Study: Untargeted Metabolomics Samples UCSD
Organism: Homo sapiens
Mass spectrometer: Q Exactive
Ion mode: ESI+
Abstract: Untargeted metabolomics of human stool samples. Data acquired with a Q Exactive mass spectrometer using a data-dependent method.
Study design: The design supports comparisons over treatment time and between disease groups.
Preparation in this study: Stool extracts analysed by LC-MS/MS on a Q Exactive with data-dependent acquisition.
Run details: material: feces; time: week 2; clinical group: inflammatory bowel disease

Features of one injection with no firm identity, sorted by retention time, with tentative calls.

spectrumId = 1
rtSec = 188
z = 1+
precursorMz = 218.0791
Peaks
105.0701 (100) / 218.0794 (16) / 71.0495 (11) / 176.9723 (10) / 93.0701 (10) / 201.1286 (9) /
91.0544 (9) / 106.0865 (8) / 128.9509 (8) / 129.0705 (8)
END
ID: Tentative composition C10H13NNaO3+. This ion alone may not settle the call.
Fragment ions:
- m/z 71.0495 C4H7O+ (loss of C6H6NNaO2)
- m/z 91.0544 C7H7+ (loss of C3H6NNaO3)
- m/z 93.0701 C7H9+ (loss of C3H4NNaO3)
- m/z 105.0701 C8H9+ (loss of C2H4NNaO3)
- m/z 129.0705 C10H9+ (loss of H4NNaO3)
- m/z 218.0794 C10H13NNaO3+ precursor

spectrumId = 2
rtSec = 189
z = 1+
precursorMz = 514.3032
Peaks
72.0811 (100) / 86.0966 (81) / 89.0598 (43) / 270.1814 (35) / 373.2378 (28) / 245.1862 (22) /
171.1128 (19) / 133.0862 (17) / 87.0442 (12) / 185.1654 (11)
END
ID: By mass alone: 133.0862 C6H13O3+, 89.0598 C4H9O2+, 87.0442 C4H7O2+, 86.0966 C5H12N+, 72.0811 C4H10N+. Often a marker: 133.0862 (polyethylene glycol unit), 89.0598 (polyethylene glycol unit), 86.0966 (leucine or isoleucine immonium); isomers are possible.

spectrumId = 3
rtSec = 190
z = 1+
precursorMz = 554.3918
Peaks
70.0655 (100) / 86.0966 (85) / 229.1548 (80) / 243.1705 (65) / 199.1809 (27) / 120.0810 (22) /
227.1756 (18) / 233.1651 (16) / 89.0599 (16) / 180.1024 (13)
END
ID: Tentative composition C28H52N5O6+.
Fragment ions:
- m/z 70.0655 C4H8N+
- m/z 86.0966 C5H12N+
- m/z 120.0810 C8H10N+
- m/z 180.1024 C10H14NO2+
- m/z 199.1809 C11H23N2O+
- m/z 227.1756 C12H23N2O2+
- m/z 229.1548 C11H21N2O3+
- m/z 233.1651 C14H21N2O+
- m/z 243.1705 C12H23N2O3+

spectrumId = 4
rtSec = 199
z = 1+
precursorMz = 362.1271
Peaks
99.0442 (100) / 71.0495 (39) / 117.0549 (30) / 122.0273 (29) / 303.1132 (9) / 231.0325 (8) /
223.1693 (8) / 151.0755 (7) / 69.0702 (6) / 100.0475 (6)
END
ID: Ranked ion formulas (unconfirmed): C15H24NO7S+, score 0.60; C18H21ClN3O3+, score 0.17. If C15H24NO7S+: assigned ions: 231.0325 C9H11O5S+, 223.1693 C14H23O2+, 151.0755 C9H11O2+, 117.0549 C5H9O3+, 99.0442 C5H7O2+, 71.0495 C4H7O+, 69.0702 C5H9+.

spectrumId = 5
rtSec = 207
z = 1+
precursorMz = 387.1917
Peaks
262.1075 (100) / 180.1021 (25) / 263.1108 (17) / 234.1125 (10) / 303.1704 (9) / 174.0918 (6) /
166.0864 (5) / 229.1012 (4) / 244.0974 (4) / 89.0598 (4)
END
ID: Tentative composition C21H27N2O5+.
Fragment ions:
- m/z 166.0864 C9H12NO2+
- m/z 174.0918 C11H12NO+
- m/z 180.1021 C10H14NO2+
- m/z 229.1012 C18H13+ (loss of C3H14N2O5)
- m/z 234.1125 C13H16NO3+ (loss of C8H11NO2)
- m/z 244.0974 C14H14NO3+ (loss of C7H13NO2)
- m/z 262.1075 C14H16NO4+ (loss of C7H11NO)
- m/z 303.1704 C17H23N2O3+ (loss of C4H4O2)

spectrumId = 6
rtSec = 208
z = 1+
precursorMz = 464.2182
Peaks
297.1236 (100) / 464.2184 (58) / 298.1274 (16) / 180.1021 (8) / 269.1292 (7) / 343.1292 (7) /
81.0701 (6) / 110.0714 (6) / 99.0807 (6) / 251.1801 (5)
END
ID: C26H30N3O5+; most likely C26H29N3O5 as [M+H]+. No structure assigned.
Fragment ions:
- m/z 81.0701 C6H9+
- m/z 99.0807 C6H11O+
- m/z 110.0714 C5H8N3+
- m/z 180.1021 C10H14NO2+
- m/z 251.1801 C19H23+
- m/z 269.1292 C16H17N2O2+ (loss of C10H13NO3)
- m/z 297.1236 C17H17N2O3+ (loss of C9H13NO2)
- m/z 343.1292 C18H19N2O5+ (loss of C8H11N)
- m/z 464.2184 C26H30N3O5+ precursor

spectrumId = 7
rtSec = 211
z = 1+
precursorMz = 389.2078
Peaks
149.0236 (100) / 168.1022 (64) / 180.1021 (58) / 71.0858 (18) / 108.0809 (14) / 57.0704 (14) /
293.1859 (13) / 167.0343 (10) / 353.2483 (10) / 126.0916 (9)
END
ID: Tentative composition C21H29N2O5+.
Fragment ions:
- m/z 57.0704 C4H9+
- m/z 71.0858 C5H11+
- m/z 108.0809 C7H10N+
- m/z 126.0916 C7H12NO+
- m/z 149.0236 C8H5O3+
- m/z 167.0343 C8H7O4+
- m/z 168.1022 C9H14NO2+
- m/z 180.1021 C10H14NO2+
- m/z 293.1859 C16H25N2O3+ (loss of C5H4O2)

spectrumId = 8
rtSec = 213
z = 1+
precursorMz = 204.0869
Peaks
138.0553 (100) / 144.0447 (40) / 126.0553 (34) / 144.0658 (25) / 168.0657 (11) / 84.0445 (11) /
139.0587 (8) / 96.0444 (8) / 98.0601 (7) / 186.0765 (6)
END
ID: [M+H-H2O]+ of C8H15NO6; probably N-acetylglucosamine, CC(=O)NC1C(O)OC(CO)C(O)C1O or a near isomer. Likely class: Organooxygen compounds.
Ranked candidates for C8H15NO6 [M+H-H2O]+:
- N-acetylglucosamine, CC(=O)NC1C(O)OC(CO)C(O)C1O, p=0.36
- N-Acetyl-D-Mannosamine, CC(=O)NC(C=O)C(O)C(O)C(O)CO, p=0.05
- not listed, p=0.59
Fragment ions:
- m/z 84.0445 C4H6NO+ (loss of C4H8O4)
- m/z 96.0444 C5H6NO+ (loss of C3H8O4)
- m/z 98.0601 C5H8NO+ (loss of C3H6O4)
- m/z 126.0553 C6H8NO2+ (loss of C2H6O3)
- m/z 138.0553 C7H8NO2+ (loss of CH6O3)
- m/z 144.0658 C6H10NO3+ (loss of C2H4O2)
- m/z 168.0657 C8H10NO3+ (loss of 2 H2O)
- m/z 186.0765 C8H12NO4+ (loss of H2O)
